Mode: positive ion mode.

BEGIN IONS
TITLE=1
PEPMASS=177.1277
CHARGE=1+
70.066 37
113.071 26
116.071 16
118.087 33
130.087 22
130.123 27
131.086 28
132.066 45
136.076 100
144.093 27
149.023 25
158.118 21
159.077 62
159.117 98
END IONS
Precursor loses H2O to 159.117, C2H6O to 131.086. By mass alone: 159.117 C12H15+, 131.086 C10H11+. No formula scored well. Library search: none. Retention 10.3 min.

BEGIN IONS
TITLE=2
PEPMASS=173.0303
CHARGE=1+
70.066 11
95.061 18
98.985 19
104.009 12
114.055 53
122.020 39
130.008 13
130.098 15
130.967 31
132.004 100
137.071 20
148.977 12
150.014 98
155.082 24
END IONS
No formula scored well. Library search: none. Retention 10.4 min.

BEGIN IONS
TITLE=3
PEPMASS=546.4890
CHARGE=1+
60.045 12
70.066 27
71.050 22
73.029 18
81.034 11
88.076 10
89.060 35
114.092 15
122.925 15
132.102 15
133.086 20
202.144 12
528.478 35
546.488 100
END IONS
By mass alone: 133.086 C6H13O3+, 132.102 C6H14NO2+, 114.092 C6H12NO+, 89.060 C4H9O2+, 88.076 C4H10NO+. No formula scored well. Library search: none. Retention 10.2 min.

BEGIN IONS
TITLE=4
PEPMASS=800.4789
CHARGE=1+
70.066 47 C4H8N+
71.050 40 C4H7O+
73.029 45 C3H5O2+
81.034 23 C5H5O+
87.045 35 C4H7O2+
88.076 29 C4H10NO+
89.060 100 C4H9O2+
114.092 38 C6H12NO+
132.102 62 C6H14NO2+
133.086 43 C6H13O3+
166.123 31 C10H16NO+
184.133 21 C10H18NO2+
202.144 80 C10H20NO3+
252.196 24 C15H26NO2+
END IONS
Best ion formula, uncertain: C41H70NO14+. Retention 10.4 min.

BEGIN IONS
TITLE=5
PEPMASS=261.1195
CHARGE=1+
70.066 57 C4H8N+
84.045 78 C4H6NO+
84.081 88 C5H10N+
86.097 74 C5H12N+
87.056 51 C3H7N2O+
98.985 48
101.071 51 C4H9N2O+
129.103 51 C6H13N2O+
130.050 88 C5H8NO3+
130.087 48 C6H12NO2+
133.061 100 C4H9N2O3+
147.076 64 C5H11N2O3+
147.113 46 C6H15N2O2+
227.067 52
END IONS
Best ion formula, uncertain: C9H17N4O5+. Retention 10.3 min.
Chance of each structure for C9H16N4O5 [M+H]+: 0.19 Asn-Gln, NC(=O)CCC(NC(=O)C(N)CC(N)=O)C(=O)O; 0.09 Glutaminyl-asparagine, NC(=O)CCC(N)C(=O)NC(CC(N)=O)C(=O)O; 0.07 Gly-Gly-Gln, NCC(=O)NCC(=O)NC(CCC(N)=O)C(=O)O; 0.65 none of these

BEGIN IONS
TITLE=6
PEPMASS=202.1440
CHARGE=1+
70.066 81 C4H8N+
71.050 100 C4H7O+
72.082 32 C4H10N+
83.050 20 C5H7O+
88.076 19 C4H10NO+
114.092 35 C6H12NO+ (C4H8O2 lost)
130.008 32
166.123 25 C10H16NO+ (2 H2O lost)
183.113 65
184.116 17
184.133 19 C10H18NO2+ (H2O lost)
185.165 28
200.140 32
202.144 26
END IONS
Ion C10H20NO3+, likely [M+H]+ of C10H19NO3; structure open. Retention 10.4 min.

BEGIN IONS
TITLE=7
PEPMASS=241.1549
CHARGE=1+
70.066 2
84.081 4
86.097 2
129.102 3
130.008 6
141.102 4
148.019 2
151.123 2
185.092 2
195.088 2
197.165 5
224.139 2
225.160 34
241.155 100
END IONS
Best ion formula, uncertain: C12H21N2O3+. The call may need more than this one scan. Retention 10.3 min.

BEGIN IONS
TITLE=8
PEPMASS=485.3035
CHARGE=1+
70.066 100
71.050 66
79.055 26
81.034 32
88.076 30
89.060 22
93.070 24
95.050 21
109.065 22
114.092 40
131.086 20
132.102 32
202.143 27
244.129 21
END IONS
By mass alone: 132.102 C6H14NO2+, 131.086 C10H11+, 114.092 C6H12NO+, 109.065 C7H9O+, 95.050 C6H7O+, 93.070 C7H9+, 89.060 C4H9O2+, 88.076 C4H10NO+, 79.055 C6H7+. No formula scored well. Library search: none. Retention 10.4 min.

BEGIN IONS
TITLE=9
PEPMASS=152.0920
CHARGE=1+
60.045 7 C2H6NO+ (C3H8O3 lost)
69.034 14 C4H5O+ (CH9NO3 lost)
93.070 6
95.086 12
97.065 26
98.061 15 C5H8NO+ (3 H2O lost)
99.045 21 C5H7O2+ (2 H2O + NH3 lost)
107.086 10
109.102 13
116.071 7 C5H10NO2+ (2 H2O lost)
117.055 9 C5H9O3+ (H2O + NH3 lost)
134.081 17 C5H12NO3+ (H2O lost)
135.117 18
152.092 100 C5H14NO4+ precursor
END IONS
Best ion formula, uncertain: C5H14NO4+. The call may need more than this one scan. Retention 10.3 min.
Chance of each structure for C5H13NO4 [M+H]+: 0.21 4-aminopentane-1,2,3,5-tetrol, NC(CO)C(O)C(O)CO; 0.14 1-amino-1-deoxy-d-arabinitol, NCC(O)C(O)C(O)CO; 0.65 none of these

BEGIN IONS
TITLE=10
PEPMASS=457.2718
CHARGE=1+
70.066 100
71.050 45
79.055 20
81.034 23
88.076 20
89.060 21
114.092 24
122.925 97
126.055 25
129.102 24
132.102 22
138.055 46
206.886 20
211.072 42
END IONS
By mass alone: 138.055 C7H8NO2+, 132.102 C6H14NO2+, 129.102 C6H13N2O+, 126.055 C6H8NO2+, 114.092 C6H12NO+, 89.060 C4H9O2+, 88.076 C4H10NO+, 81.034 C5H5O+. No formula scored well. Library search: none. Retention 10.3 min.

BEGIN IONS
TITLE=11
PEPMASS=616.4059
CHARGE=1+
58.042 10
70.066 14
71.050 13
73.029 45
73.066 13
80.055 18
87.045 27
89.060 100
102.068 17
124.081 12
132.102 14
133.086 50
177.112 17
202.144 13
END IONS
By mass alone: 133.086 C6H13O3+, 132.102 C6H14NO2+, 89.060 C4H9O2+, 87.045 C4H7O2+. No formula scored well. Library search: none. Retention 10.4 min.

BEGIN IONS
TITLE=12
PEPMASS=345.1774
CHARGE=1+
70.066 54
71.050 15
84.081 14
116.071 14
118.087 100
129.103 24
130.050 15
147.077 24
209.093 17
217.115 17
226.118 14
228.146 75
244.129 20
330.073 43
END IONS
By mass alone: 147.077 C5H11N2O3+, 130.050 C5H8NO3+, 129.103 C6H13N2O+, 118.087 C5H12NO2+, 116.071 C5H10NO2+, 84.081 C5H10N+. No formula scored well. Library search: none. Retention 10.4 min.

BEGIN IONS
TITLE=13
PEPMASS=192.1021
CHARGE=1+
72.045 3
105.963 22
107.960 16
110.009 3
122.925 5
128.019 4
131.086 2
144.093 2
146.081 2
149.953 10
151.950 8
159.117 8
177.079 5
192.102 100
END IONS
By mass alone: 131.086 C10H11+. No formula scored well. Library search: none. Retention 10.4 min.

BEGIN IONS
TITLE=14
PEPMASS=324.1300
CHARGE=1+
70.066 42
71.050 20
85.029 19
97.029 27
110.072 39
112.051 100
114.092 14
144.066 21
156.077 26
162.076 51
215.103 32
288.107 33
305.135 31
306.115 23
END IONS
By mass alone: 144.066 C6H10NO3+, 114.092 C6H12NO+, 112.051 C4H6N3O+, 110.072 C5H8N3+, 97.029 C5H5O2+, 85.029 C4H5O2+. No formula scored well. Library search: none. Retention 10.2 min.

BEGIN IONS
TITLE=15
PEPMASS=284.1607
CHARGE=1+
70.066 100 C4H8N+
72.082 9 C4H10N+
84.081 9 C5H10N+
87.045 9 C4H7O2+
110.072 9 C5H8N3+
114.893 11
116.071 19 C5H10NO2+
141.102 70 C7H13N2O+
150.078 24
169.097 44 C8H13N2O2+
189.124 14 C8H17N2O3+ (C5H5NO lost)
213.124 52 C10H17N2O3+ (C3H5NO lost)
227.102 13
284.158 14
END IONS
[M+H]+ of C13H21N3O4; probably Ala-Pro-Pro, CC(N)C(=O)N1CCCC1C(=O)N1CCCC1C(=O)O or a near isomer. Retention 10.3 min.
Chance of each structure for C13H21N3O4 [M+H]+: 0.72 Ala-Pro-Pro, CC(N)C(=O)N1CCCC1C(=O)N1CCCC1C(=O)O; 0.28 none of these

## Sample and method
Source: Streptomyces nojiriensis
Mass spectrometer: Q Exactive HF
Genotype: wild type
Material: culture extract
Strain: JCM 3382
Genome: CP071139
Study: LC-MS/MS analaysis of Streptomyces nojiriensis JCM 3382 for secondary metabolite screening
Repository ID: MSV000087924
